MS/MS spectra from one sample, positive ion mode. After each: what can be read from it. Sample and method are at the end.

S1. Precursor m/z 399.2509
+++ (50-100%):
399.2500 [C18H40O7P+ precursor]
++ (10-50%):
199.0721 [C6H16O5P+], 299.1617 [C12H28O6P+ (loss of C6H12O)], 338.9659
+ (0-10%):
55.0579, 57.0714, 85.0292 [C4H5O2+], 101.0959 [C6H13O+], 124.9998, 143.0099, 243.1012, 256.9616, 274.9741, 317.1155, 340.2530
Annotation?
Tentatively Tri(butoxyethyl)phosphate, CCCCOCCOP(=O)(OCCOCCCC)OCCOCCCC or a related isomer (C18H39O7P, [M+H]+). This scan alone may not settle the call. Confidence 0.54. It comes off at 69 s.
Candidates for C18H39O7P [M+H]+, with the chance of each: Tri(butoxyethyl)phosphate, CCCCOCCOP(=O)(OCCOCCCC)OCCOCCCC 51%; tris[1-(2-methylpropoxy)ethyl] phosphate, CC(C)COC(C)OP(=O)(OC(C)OCC(C)C)OC(C)OCC(C)C 3%; something else 46%

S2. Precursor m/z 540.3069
+++ (50-100%):
540.3047 [C26H48NNaO7P+ precursor]
++ (10-50%):
481.2325 [C23H39NaO7P+ (loss of C3H9N)]
+ (0-10%):
104.1066 [C5H14NO+], 146.9809 [C2H5NaO4P+], 274.2758, 335.2568, 480.3076, 487.3835
What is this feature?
Likely formula C26H48NO7P ([M+Na]+, ion C26H48NNaO7P+). Confidence 0.78. It comes off at 68 s.

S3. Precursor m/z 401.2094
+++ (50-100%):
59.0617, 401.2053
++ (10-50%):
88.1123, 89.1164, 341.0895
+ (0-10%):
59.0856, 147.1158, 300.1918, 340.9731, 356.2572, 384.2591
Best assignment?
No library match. No formula scored well. Fragments with one fitting formula: 147.1158 C11H15+, 88.1123 C5H14N+. It comes off at 57 s.

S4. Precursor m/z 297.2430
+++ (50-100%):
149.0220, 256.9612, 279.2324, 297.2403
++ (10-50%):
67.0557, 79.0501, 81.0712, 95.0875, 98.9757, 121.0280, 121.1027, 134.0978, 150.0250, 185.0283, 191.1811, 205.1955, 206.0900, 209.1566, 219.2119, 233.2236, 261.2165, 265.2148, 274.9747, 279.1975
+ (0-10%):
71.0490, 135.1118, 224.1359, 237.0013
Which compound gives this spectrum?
Ion formula C18H33O3+; adduct and structure open. It comes off at 67 s.

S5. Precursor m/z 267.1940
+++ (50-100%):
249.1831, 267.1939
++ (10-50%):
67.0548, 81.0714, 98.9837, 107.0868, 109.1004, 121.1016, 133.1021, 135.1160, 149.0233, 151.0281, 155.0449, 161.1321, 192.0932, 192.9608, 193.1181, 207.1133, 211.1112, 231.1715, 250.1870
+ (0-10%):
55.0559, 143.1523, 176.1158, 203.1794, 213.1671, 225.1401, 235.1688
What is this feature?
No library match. No formula scored well. Losses from the precursor: H2O to 249.1831, 2 H2O to 231.1715. Fragments with one fitting formula: 161.1321 C12H17+, 135.1160 C10H15+, 121.1016 C9H13+, 109.1004 C8H13+, 67.0548 C5H7+. It comes off at 54 s.

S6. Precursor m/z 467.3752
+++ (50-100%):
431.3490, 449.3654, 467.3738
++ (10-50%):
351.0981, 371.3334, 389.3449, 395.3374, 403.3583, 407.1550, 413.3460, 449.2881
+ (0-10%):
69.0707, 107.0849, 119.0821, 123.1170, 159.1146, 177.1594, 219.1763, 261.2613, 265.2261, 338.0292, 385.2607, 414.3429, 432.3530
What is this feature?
Ion formula C28H51O5+; adduct and structure open. This scan alone may not settle the call. It comes off at 59 s.

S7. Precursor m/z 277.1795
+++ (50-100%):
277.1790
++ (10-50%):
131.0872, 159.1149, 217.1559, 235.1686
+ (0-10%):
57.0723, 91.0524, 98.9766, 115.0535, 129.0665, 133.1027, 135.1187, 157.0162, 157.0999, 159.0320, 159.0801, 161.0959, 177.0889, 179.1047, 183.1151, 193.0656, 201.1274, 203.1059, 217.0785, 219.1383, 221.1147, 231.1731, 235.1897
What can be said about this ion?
Ion formula C17H25O3+; adduct and structure open. It comes off at 62 s.

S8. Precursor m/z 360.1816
+++ (50-100%):
163.0751 [C10H11O2+ (loss of C10H15NO3)]
++ (10-50%):
105.0337 [C7H5O+], 343.1541 [C20H23O5+ (loss of NH3)]
What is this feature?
Tentatively Di(propylene glycol) dibenzoate, CC(COCC(C)OC(=O)c1ccccc1)OC(=O)c1ccccc1 or a related isomer (C20H22O5, [M+NH4]+). Confidence 0.64. It comes off at 59 s.
Candidates for C20H22O5 [M+NH4]+, with the chance of each: Di(propylene glycol) dibenzoate, CC(COCC(C)OC(=O)c1ccccc1)OC(=O)c1ccccc1 29%; 2-(2-benzoyloxypropoxy)propyl benzoate, CC(COC(=O)c1ccccc1)OCC(C)OC(=O)c1ccccc1 10%; 2-(1-benzoyloxypropan-2-yloxy)propyl benzoate, CC(COC(=O)c1ccccc1)OC(C)COC(=O)c1ccccc1 8%; 3-(3-benzoyloxypropoxy)propyl benzoate, O=C(OCCCOCCCOC(=O)c1ccccc1)c1ccccc1 7%; something else 46%

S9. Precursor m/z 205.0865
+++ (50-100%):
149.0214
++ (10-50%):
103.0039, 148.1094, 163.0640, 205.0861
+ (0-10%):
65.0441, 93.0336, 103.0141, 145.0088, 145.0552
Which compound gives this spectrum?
Best ion formula, uncertain: C12H13O3+. May be an in-source fragment. Some main peaks are unassigned, so the spectrum may be mixed. It comes off at 56 s.

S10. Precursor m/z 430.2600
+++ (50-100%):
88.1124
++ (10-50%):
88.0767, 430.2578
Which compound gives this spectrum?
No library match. Ranked ion formulas (unconfirmed): C25H36NO5+ 0.62. Fragments with one fitting formula: 88.1124 C5H14N+. It comes off at 57 s.

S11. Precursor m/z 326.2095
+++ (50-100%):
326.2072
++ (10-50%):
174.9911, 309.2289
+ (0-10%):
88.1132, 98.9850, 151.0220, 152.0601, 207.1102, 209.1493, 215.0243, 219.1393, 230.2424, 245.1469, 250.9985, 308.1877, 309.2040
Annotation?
Ion formula C16H33KNO3+; adduct and structure open. Another ion of the same compound would help confirm this. It comes off at 56 s.

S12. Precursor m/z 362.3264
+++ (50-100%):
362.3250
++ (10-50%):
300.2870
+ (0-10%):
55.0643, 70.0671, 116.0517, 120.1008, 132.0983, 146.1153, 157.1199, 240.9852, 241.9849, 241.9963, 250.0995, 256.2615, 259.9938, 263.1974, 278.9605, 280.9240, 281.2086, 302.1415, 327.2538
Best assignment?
Best ion formula, uncertain: C20H44NO4+. This scan alone may not settle the call. It comes off at 67 s.

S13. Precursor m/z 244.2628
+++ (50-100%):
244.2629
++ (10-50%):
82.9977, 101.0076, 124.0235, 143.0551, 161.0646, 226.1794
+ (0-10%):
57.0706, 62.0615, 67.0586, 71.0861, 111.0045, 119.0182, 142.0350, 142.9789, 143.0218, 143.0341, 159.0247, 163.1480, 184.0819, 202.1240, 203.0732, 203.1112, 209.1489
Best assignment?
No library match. No formula scored well. Fragments with one fitting formula: 71.0861 C5H11+, 57.0706 C4H9+. It comes off at 66 s.

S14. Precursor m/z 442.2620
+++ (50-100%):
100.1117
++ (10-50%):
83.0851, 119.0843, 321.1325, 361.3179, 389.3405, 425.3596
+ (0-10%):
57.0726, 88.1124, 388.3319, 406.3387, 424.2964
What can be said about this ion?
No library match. No formula scored well. Fragments with one fitting formula: 100.1117 C6H14N+, 88.1124 C5H14N+, 83.0851 C6H11+. It comes off at 57 s.

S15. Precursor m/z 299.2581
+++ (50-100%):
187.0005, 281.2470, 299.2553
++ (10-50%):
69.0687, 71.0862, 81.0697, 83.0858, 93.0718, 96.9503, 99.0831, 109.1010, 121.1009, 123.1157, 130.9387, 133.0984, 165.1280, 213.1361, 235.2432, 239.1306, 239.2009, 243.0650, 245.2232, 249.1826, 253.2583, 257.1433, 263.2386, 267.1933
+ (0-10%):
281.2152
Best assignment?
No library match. No formula scored well. Losses from the precursor: H2O to 281.2470. Fragments with one fitting formula: 109.1010 C8H13+, 83.0858 C6H11+, 81.0697 C6H9+, 71.0862 C5H11+. It comes off at 58 s.

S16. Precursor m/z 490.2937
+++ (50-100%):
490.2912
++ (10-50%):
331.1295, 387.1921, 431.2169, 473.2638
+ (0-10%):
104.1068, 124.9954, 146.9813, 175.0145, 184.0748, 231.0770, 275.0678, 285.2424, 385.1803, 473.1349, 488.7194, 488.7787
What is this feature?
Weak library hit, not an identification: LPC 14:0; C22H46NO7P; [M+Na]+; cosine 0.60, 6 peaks. Ranked ion formulas (unconfirmed): C22H46NNaO7P+ 0.22. Fragments with one fitting formula: 104.1068 C5H14NO+. It comes off at 60 s.

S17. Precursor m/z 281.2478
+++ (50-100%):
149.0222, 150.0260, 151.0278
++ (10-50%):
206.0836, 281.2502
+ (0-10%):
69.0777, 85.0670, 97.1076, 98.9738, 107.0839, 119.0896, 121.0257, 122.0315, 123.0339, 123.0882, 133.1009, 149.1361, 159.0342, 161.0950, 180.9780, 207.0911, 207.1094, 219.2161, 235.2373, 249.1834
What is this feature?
Best ion formula, uncertain: C18H33O2+. Another ion of the same compound would help confirm this. Some main peaks are unassigned, so the spectrum may be mixed. It comes off at 62 s.

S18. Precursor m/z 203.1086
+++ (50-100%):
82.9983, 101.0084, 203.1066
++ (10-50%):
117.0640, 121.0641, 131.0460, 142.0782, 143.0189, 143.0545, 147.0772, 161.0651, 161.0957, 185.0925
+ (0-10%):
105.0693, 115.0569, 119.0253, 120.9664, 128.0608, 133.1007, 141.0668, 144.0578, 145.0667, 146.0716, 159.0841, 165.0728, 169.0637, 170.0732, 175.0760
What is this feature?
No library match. No formula scored well. Losses from the precursor: C2H4 to 175.0760. It comes off at 61 s.

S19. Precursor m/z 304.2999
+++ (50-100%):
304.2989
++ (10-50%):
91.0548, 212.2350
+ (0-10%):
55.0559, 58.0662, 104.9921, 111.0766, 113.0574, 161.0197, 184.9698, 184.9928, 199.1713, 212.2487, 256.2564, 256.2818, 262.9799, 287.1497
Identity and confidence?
Best ion formula, uncertain: C21H38N+. This scan alone may not settle the call. It comes off at 67 s.

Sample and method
Source: Homo sapiens
Preparation in this study: Serum lipid extraction.
Clinical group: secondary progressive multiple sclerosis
Method: LC-QTOF positive mode
Material: serum
Title: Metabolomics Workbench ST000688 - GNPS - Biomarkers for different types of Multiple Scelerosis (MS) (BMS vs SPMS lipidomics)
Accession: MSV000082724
